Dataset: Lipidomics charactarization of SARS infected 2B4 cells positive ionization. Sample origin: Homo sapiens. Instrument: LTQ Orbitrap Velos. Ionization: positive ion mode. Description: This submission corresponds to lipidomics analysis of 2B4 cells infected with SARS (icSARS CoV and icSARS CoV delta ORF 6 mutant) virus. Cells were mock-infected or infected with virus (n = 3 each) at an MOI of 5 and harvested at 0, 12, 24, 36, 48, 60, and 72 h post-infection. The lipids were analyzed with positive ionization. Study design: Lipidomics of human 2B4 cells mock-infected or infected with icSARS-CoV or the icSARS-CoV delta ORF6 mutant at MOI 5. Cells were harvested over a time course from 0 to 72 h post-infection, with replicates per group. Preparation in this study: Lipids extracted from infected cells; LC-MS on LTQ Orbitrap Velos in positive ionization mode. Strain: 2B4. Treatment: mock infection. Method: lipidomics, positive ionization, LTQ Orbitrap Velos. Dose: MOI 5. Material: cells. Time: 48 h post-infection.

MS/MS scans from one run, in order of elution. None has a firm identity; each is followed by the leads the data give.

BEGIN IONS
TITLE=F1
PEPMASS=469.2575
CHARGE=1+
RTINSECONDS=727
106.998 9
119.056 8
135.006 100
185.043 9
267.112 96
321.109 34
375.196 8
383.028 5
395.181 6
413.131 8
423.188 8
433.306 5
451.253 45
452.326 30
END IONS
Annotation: Best ion formula, uncertain: C28H37O6+. This scan alone may not settle the call. Some main peaks are unassigned, so the spectrum may be mixed.

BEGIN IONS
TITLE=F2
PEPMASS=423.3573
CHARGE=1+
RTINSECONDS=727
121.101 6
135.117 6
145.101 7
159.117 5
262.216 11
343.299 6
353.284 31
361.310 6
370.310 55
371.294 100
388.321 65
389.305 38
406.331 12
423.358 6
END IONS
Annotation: Precursor loses NH3 to 406.331, H2O + NH3 to 388.321. Candidate ion formulas, none certain: C25H47N2O3+ (68% of fragment height). The first would be C25H46N2O3 as [M+H]+. If C25H47N2O3+: main product ions: 406.331 C25H44NO3+, 388.321 C25H42NO2+, 370.310 C25H40NO+, 361.310 C24H41O2+, 343.299 C24H39O+, 262.216 C17H28NO+, 159.117 C12H15+, 145.101 C11H13+, 135.117 C10H15+, 121.101 C9H13+. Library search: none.

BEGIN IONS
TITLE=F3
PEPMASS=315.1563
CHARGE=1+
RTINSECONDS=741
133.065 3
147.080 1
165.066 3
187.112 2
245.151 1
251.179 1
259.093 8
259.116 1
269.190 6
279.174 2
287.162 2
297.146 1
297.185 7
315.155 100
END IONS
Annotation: Composition C17H24NaO4+; not identified further. This ion alone may not settle the call.

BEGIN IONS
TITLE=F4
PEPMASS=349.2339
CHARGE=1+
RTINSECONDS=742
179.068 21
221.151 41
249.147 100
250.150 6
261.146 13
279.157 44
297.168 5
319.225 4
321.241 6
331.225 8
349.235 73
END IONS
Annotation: Candidate ion formulas, none certain: C19H34NaO4+ (85% of fragment height). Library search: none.

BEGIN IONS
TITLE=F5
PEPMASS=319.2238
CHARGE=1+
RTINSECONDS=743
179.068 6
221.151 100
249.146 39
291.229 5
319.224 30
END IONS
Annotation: Likely formula C18H32O3 ([M+Na]+, ion C18H32NaO3+). This scan alone may not settle the call.
Assigned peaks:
m/z 319.224 C18H32NaO3+ precursor
m/z 291.229 C17H32NaO2+
m/z 249.146 C13H22NaO3+
m/z 221.151 C12H22NaO2+
m/z 179.068 C8H12NaO3+

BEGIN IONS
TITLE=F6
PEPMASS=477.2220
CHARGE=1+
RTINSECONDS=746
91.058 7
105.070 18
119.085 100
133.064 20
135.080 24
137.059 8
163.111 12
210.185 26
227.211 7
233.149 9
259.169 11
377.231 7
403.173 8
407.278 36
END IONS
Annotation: Small ions: 135.080 C9H11O+, 119.085 C9H11+, 105.070 C8H9+. Formula: undetermined. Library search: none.

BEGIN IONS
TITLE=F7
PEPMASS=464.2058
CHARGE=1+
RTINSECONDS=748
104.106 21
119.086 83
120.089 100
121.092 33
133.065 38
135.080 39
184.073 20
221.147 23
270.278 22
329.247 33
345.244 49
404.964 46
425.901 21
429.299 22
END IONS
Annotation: Small ions: 135.080 C9H11O+, 119.086 C9H11+, 104.106 C5H14NO+. Formula: undetermined. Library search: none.

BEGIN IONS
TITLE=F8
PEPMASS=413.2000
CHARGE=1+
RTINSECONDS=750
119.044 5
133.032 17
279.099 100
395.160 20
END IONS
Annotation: Candidate ion formulas, none certain: C22H29N4O2S+ (71% of fragment height). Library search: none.

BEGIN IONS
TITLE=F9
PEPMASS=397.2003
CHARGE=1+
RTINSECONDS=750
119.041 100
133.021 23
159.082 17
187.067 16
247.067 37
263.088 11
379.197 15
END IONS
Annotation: Best ion formula, uncertain: C24H29O5+. This scan alone may not settle the call. Some main peaks are unassigned, so the spectrum may be mixed.

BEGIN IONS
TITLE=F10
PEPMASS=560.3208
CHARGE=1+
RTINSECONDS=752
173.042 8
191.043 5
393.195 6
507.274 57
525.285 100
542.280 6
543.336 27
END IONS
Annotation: Best ion formula, uncertain: C31H46NO8+. This scan alone may not settle the call.
Assigned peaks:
m/z 525.285 C31H41O7+
m/z 507.274 C31H39O6+

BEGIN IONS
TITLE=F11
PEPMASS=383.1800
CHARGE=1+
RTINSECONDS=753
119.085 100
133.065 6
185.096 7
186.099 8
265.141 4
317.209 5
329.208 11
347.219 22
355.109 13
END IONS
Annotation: Small ions: 119.085 C9H11+. Candidate ion formulas, none certain: C18H27N2O7+ (51% of fragment height). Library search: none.

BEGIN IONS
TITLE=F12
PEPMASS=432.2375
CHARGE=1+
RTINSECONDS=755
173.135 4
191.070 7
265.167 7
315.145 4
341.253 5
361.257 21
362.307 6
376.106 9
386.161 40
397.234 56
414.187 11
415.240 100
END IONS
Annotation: Composition C24H34NO6+; not identified further. This scan alone may not settle the call. Some main peaks are unassigned, so the spectrum may be mixed.

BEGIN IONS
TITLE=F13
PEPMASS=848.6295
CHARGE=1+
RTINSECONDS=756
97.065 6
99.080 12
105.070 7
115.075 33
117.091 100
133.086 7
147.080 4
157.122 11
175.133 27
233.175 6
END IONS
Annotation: Likely CC(O)COC(C)COC(C)COC(C)COC(C)COC(C)COC(C)COC(C)COC(C)COC(C)COC(C)COC(C)COC(C)COC(C)CO (C42H86O15, [M+NH4]+). Class: Organooxygen compounds.
Assigned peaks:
m/z 233.175 C12H25O4+
m/z 175.133 C9H19O3+
m/z 157.122 C9H17O2+
m/z 147.080 C10H11O+
m/z 133.086 C6H13O3+
m/z 117.091 C6H13O2+
m/z 115.075 C6H11O2+
m/z 105.070 C8H9+
m/z 99.080 C6H11O+
m/z 97.065 C6H9O+
Ranked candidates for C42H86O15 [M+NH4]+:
CC(O)COC(C)COC(C)COC(C)COC(C)COC(C)COC(C)COC(C)COC(C)COC(C)COC(C)COC(C)COC(C)COC(C)CO 0.76
none of these 0.24

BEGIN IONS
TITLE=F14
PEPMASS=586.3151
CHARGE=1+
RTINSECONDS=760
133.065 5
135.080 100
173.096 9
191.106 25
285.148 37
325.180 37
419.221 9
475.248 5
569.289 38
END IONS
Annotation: Tentatively CC(C)(c1ccc(O)cc1)c1ccc(OCC(O)COc2ccc(C(C)(C)c3ccc(OCC4CO4)cc3)cc2)cc1 or a related isomer (C36H40O6, [M+NH4]+).
Assigned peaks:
m/z 569.289 C36H41O6+
m/z 475.248 C30H35O5+
m/z 419.221 C27H31O4+
m/z 325.180 C21H25O3+
m/z 285.148 C18H21O3+
m/z 191.106 C12H15O2+
m/z 173.096 C12H13O+
m/z 135.080 C9H11O+
m/z 133.065 C9H9O+
Ranked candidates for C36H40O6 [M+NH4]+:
CC(C)(c1ccc(O)cc1)c1ccc(OCC(O)COc2ccc(C(C)(C)c3ccc(OCC4CO4)cc3)cc2)cc1 0.22
CC1(C)c2ccc(cc2)OCC(O)COc2ccc(cc2)C(C)(C)c2ccc(cc2)OCC(O)COc2ccc1cc2 0.22
none of these 0.56

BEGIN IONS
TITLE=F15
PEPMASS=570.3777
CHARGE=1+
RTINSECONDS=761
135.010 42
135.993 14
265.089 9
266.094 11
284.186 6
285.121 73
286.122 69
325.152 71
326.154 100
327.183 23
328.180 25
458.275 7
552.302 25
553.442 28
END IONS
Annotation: Best ion formula, uncertain: C34H52NO6+. This ion alone may not settle the call.
Assigned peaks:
m/z 327.183 C20H25NO3+•
m/z 325.152 C16H23NO6+•
m/z 286.122 C20H16NO+
m/z 285.121 C13H19NO6+•
m/z 284.186 C15H26NO4+
m/z 266.094 C17H14O3+•

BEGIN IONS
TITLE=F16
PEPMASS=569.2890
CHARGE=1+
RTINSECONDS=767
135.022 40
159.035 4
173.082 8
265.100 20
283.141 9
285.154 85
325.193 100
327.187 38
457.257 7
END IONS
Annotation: Best ion formula, uncertain: C36H41O6+. This scan alone may not settle the call.

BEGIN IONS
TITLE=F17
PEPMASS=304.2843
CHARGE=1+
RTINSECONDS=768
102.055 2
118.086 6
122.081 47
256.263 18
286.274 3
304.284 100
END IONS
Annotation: Tentatively N,N-bis(2-hydroxyethyl)tridecan-1-amine oxide, CCCCCCCCCCCCC[N+]([O-])(CCO)CCO or a related isomer (C17H37NO3, [M+H]+).
Assigned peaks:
m/z 304.284 C17H38NO3+ precursor
m/z 286.274 C17H36NO2+
m/z 256.263 C16H34NO+
m/z 122.081 C4H12NO3+
m/z 118.086 C5H12NO2+
m/z 102.055 C4H8NO2+
Ranked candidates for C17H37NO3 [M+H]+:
N,N-bis(2-hydroxyethyl)tridecan-1-amine oxide, CCCCCCCCCCCCC[N+]([O-])(CCO)CCO 0.37
none of these 0.63

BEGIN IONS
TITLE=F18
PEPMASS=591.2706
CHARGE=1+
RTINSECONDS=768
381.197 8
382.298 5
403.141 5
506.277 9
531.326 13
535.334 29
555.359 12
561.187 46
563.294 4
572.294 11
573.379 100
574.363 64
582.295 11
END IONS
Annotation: Best ion formula, uncertain: C36H40NaO6+. This ion alone may not settle the call.

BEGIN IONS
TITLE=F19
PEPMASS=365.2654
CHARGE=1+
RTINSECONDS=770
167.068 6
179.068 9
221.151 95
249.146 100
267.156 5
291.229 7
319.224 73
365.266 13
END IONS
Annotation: Precursor loses C2H6O to 319.224. Candidate ion formulas, none certain: C20H38NaO4+ (92% of fragment height). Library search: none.

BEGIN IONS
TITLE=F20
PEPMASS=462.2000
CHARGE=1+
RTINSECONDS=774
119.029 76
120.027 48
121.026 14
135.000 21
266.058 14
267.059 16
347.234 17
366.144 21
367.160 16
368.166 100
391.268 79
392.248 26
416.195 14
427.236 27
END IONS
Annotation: Best ion formula, uncertain: C26H28N3O5+. This scan alone may not settle the call. Some main peaks are unassigned, so the spectrum may be mixed.

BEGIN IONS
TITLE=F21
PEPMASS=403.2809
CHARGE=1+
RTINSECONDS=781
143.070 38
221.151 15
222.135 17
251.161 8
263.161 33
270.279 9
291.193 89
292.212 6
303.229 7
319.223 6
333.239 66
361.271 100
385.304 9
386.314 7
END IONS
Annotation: Precursor loses C2H2O to 361.271. Small ions: 143.070 C7H11O3+. Candidate ion formulas, none certain: C23H40NaO4+ (73% of fragment height). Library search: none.

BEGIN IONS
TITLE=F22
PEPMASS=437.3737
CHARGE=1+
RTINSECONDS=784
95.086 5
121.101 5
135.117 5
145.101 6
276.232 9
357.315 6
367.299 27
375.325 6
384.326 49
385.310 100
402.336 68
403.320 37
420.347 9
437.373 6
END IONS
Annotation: Best ion formula, uncertain: C26H49N2O3+. This scan alone may not settle the call.

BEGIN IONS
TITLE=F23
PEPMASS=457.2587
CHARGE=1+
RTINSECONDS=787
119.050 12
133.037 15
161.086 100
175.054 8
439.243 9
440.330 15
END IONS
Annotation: Best ion formula, uncertain: C27H37O6+. This scan alone may not settle the call. Some main peaks are unassigned, so the spectrum may be mixed.

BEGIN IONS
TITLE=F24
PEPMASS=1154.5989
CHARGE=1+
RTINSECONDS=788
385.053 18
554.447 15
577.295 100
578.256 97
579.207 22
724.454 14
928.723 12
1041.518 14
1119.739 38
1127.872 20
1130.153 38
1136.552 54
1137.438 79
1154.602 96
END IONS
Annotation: Best ion formula, uncertain: C72H84NO12+. This ion alone may not settle the call. Some main peaks are unassigned, so the spectrum may be mixed.

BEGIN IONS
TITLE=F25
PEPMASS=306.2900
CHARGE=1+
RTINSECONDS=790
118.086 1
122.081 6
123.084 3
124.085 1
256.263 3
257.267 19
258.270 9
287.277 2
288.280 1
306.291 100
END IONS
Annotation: Formula: undetermined. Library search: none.

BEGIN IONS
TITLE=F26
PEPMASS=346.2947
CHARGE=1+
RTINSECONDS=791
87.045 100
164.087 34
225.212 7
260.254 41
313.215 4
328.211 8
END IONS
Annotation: Composition C19H40NO4+; not identified further. This scan alone may not settle the call.

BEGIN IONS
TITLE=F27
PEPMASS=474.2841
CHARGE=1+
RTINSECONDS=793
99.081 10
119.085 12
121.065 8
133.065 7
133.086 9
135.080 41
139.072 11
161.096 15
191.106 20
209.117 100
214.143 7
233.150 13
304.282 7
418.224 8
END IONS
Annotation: Likely formula C27H36O6 ([M+NH4]+, ion C27H40NO6+).
Assigned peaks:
m/z 214.143 C11H20NO3+
m/z 209.117 C12H17O3+
m/z 191.106 C12H15O2+
m/z 161.096 C11H13O+
m/z 135.080 C9H11O+
m/z 133.065 C9H9O+
m/z 121.065 C8H9O+
m/z 119.085 C9H11+
m/z 99.081 C6H11O+

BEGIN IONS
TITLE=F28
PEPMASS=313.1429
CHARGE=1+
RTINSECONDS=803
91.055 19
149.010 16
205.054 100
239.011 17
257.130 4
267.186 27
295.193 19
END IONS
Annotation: Composition C19H21O4+; not identified further. This scan alone may not settle the call. Some main peaks are unassigned, so the spectrum may be mixed.

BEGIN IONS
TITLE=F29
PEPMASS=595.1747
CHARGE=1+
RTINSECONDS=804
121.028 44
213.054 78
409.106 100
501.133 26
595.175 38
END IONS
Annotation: Best ion formula, uncertain: C38H27O7+.
Assigned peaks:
m/z 595.175 C38H27O7+ precursor
m/z 501.133 C32H21O6+
m/z 409.106 C26H17O5+
m/z 213.054 C13H9O3+
m/z 121.028 C7H5O2+
